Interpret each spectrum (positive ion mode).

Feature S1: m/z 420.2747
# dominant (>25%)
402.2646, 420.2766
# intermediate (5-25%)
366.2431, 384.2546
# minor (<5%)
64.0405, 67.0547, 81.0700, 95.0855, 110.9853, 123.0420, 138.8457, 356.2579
Tentatively Aspochalasin E, CC1=CC2C=C(C)C(C)C3C(CC(C)C)NC(=O)C23C(=O)CC(O)C(O)C(O)CC1 (C24H37NO5, [M+H]+). (p = 0.51). Retention 244 s.
Structure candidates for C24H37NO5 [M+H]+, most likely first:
  Aspochalasin E, CC1=CC2C=C(C)C(C)C3C(CC(C)C)NC(=O)C23C(=O)CC(O)C(O)C(O)CC1, p=0.51
  Flavipesine B, CC(C)CC1NC(=O)C23C(C=C(CO)C(C)C12)C1C(C)(O)CCCC12CCC3(O)O2, p=0.18
  CC1=CC2C(O)C(C)=C(C)C3C(CC(C)C)NC(=O)C23C(=O)CC(O)C(O)CCC1, p=0.07
  CC1=CC2C3C(C(O)CCCC3(C)O)C(O)C(=O)C23C(=O)NC(CC(C)C)C3C1C, p=0.05
  none of these, p=0.19
Peaks:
  420.2766 C24H38NO5+ precursor
  402.2646 C24H36NO4+
  384.2546 C24H34NO3+
  366.2431 C24H32NO2+
  356.2579 C23H34NO2+
  95.0855 C7H11+
  81.0700 C6H9+
  67.0547 C5H7+

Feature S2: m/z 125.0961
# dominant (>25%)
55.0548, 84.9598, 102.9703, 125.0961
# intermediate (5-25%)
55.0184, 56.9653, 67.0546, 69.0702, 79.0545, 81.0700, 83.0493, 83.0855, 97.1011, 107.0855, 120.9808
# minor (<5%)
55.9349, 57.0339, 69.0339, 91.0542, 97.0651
C8H13O+; most likely C8H12O as [M+H]+. No structure assigned. Retention 245 s.

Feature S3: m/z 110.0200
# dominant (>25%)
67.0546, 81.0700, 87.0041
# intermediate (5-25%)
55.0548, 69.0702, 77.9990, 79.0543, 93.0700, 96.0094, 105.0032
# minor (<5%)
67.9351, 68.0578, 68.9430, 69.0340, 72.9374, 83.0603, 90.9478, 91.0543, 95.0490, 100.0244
Unknown. Retention 247 s.

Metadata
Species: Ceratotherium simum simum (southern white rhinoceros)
Acquired on: Q Exactive
This injection: health: healthy; sex: female; latitude and longitude as deposited: 32.88 N, 117.23 W; setting: zoo; extract: methanol-water (1:1); material: feces; method: C18 reverse phase, positive ESI, Q Exactive
Study: SD Zoo - Rhino fecal samples 2019
Keywords: Rhino, fecal
